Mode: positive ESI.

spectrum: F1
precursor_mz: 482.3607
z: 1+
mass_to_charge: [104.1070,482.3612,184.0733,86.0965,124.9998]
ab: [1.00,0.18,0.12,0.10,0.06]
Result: Probably LPC O-16:0, C24H52NO6P, as [M+H]+. Retention time: 10.5 min.
Assigned peaks: 86.0965 C5H12N+; 104.1070 C5H14NO+; 124.9998 C2H6O4P+; 184.0733 C5H15NO4P+; 482.3612 C24H53NO6P+ precursor

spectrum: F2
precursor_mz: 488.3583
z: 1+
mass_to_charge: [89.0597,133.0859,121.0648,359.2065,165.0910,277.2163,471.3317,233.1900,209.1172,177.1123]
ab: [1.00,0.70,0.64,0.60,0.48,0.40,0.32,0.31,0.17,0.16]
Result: Likely CC(C)(C)CC(C)(C)c1ccc(OCCOCCOCCOCCOCCOCCO)cc1 (C26H46O7, [M+NH4]+). Likely class: Benzene and substituted derivatives. Retention time: 10.5 min.
Assigned peaks: 121.0648 C8H9O+; 165.0910 C10H13O2+; 209.1172 C12H17O3+; 233.1900 C16H25O+ (piece *CCOc1ccc(C(C)(C)CC(C)(C)C)cc1); 359.2065 C18H31O7+ (piece *c1ccc(OCCOCCOCCOCCOCCOCCO)cc1); 471.3317 C26H47O7+
Ranked candidates for C26H46O7 [M+NH4]+: CC(C)(C)CC(C)(C)c1ccc(OCCOCCOCCOCCOCCOCCO)cc1, p=0.78; something else, p=0.22

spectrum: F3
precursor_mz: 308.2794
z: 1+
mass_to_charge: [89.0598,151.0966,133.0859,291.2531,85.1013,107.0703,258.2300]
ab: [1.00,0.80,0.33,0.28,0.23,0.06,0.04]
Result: [M+NH4]+ of C16H34O4; a weak lead is 2-[2-(2-decoxyethoxy)ethoxy]ethanol, CCCCCCCCCCOCCOCCOCCO or something close to it. Likely class: Organooxygen compounds. Retention time: 10.5 min.
Assigned peaks: 85.1013 C6H13+; 107.0703 C4H11O3+; 151.0966 C6H15O4+; 291.2531 C16H35O4+
Ranked candidates for C16H34O4 [M+NH4]+: 2-[2-(2-decoxyethoxy)ethoxy]ethanol, CCCCCCCCCCOCCOCCOCCO, p=0.56; 2-[2-[2-(8-methylnonoxy)ethoxy]ethoxy]ethanol, CC(C)CCCCCCCOCCOCCOCCO, p=0.11; something else, p=0.33

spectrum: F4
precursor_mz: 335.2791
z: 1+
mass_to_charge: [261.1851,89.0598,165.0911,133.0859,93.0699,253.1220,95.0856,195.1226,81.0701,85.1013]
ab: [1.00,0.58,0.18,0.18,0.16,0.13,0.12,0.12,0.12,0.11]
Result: C18H39O5+; most likely C18H38O5 as [M+H]+. No structure assigned. Likely class: Organooxygen compounds. Retention time: 10.5 min.
Assigned peaks: 81.0701 C6H9+; 85.1013 C6H13+; 93.0699 C7H9+; 95.0856 C7H11+; 195.1226 C8H19O5+
Ranked candidates for C18H38O5 [M+H]+: 2-[2-[2-(2-decoxyethoxy)ethoxy]ethoxy]ethanol, CCCCCCCCCCOCCOCCOCCOCCO, p=0.20; something else, p=0.80

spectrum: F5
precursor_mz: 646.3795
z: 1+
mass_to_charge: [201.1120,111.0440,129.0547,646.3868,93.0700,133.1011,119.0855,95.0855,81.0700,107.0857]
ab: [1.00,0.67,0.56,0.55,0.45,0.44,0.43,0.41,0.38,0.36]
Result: Tentative formulas, best first: C32H56NO12+ (100% of fragment height). Under C32H56NO12+: fragments: 201.1120 C10H17O4+, 133.1011 C10H13+, 129.0547 C6H9O3+, 119.0855 C9H11+, 111.0440 C6H7O2+, 107.0857 C8H11+, 95.0855 C7H11+, 93.0700 C7H9+, 81.0700 C6H9+. Retention time: 10.3 min.

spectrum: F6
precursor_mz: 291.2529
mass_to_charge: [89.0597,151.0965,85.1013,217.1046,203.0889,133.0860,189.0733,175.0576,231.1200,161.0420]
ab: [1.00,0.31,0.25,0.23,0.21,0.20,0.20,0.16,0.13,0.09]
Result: [M+H]+ of C16H34O4; a weak lead is 2-[2-(2-decoxyethoxy)ethoxy]ethanol, CCCCCCCCCCOCCOCCOCCO or something close to it. Retention time: 10.5 min.
Assigned peaks: 85.1013 C6H13+; 151.0965 C6H15O4+
Ranked candidates for C16H34O4 [M+H]+: 2-[2-(2-decoxyethoxy)ethoxy]ethanol, CCCCCCCCCCOCCOCCOCCO, p=0.54; 2-[2-[2-(8-methylnonoxy)ethoxy]ethoxy]ethanol, CC(C)CCCCCCCOCCOCCOCCO, p=0.07; 2-[2-[2-(3-methylnonoxy)ethoxy]ethoxy]ethanol, CCCCCCC(C)CCOCCOCCOCCO, p=0.03; 2-[2-[2-(7-methylnonoxy)ethoxy]ethoxy]ethanol, CCC(C)CCCCCCOCCOCCOCCO, p=0.03; something else, p=0.33

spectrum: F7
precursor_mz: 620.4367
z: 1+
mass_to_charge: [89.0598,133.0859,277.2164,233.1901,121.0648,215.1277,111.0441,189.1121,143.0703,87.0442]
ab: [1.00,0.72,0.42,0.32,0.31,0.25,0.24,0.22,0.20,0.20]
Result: [M+NH4]+ of C32H58O10; a weak lead is CCCCCCCCc1ccc(OCCOCCOCCOCCOCCOCCOCCOCCOCCO)cc1 or something close to it. Retention time: 10.5 min.
Assigned peaks: 87.0442 C4H7O2+; 89.0598 C4H9O2+; 111.0441 C6H7O2+; 121.0648 C8H9O+; 133.0859 C6H13O3+; 143.0703 C7H11O3+; 189.1121 C9H17O4+; 215.1277 C11H19O4+; 233.1901 C16H25O+; 277.2164 C18H29O2+

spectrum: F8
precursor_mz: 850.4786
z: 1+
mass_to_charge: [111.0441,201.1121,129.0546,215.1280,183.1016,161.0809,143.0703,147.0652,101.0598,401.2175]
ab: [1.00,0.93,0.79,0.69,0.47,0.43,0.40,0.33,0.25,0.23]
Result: C41H72NO17+; most likely C41H68O17 as [M+NH4]+. No structure assigned. Retention time: 10.3 min.
Assigned peaks: 101.0598 C5H9O2+; 111.0441 C6H7O2+; 129.0546 C6H9O3+; 143.0703 C7H11O3+; 147.0652 C6H11O4+; 161.0809 C7H13O4+; 183.1016 C10H15O3+; 201.1121 C10H17O4+; 215.1280 C11H19O4+; 401.2175 C20H33O8+

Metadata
Source given for the study: environmental samples
Instrument: Q Exactive
Study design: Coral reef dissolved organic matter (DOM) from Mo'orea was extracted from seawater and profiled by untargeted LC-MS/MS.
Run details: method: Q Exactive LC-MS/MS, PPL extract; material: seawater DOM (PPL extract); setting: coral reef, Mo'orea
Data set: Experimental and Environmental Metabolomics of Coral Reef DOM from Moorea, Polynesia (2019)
